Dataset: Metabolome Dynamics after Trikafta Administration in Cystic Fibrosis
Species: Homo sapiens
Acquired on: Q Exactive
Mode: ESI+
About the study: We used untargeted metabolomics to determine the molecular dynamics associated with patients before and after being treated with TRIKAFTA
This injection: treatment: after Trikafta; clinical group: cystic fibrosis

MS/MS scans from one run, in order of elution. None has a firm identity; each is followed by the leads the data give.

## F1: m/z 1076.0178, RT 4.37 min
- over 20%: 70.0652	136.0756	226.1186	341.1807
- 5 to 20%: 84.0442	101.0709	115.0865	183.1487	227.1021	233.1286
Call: Fragments with one fitting formula: 136.0756 C8H10NO+, 115.0865 C5H11N2O+, 101.0709 C4H9N2O+, 84.0442 C4H6NO+, 70.0652 C4H8N+. Often a marker: 136.0756 (tyrosine immonium), 70.0652 (proline immonium); isomers are possible.

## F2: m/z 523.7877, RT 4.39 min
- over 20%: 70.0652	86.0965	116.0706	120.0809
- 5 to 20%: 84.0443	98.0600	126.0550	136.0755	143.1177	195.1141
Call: Fragments with one fitting formula: 120.0809 C8H10N+, 116.0706 C5H10NO2+, 98.0600 C5H8NO+, 86.0965 C5H12N+, 70.0652 C4H8N+. Often a marker: 120.0809 (phenylalanine immonium), 86.0965 (leucine or isoleucine immonium), 70.0652 (proline immonium); isomers are possible.

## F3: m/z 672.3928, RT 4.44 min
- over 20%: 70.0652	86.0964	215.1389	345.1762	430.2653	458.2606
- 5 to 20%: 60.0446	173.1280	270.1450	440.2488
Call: Peaks explained: 458.2606 C20H36N5O7+, 270.1450 C12H20N3O4+, 215.1389 C10H19N2O3+, 86.0964 C5H12N+, 70.0652 C4H8N+, 60.0446 C2H6NO+. Ion formula probably C30H54N7O10+. Estimated probability 0.76.
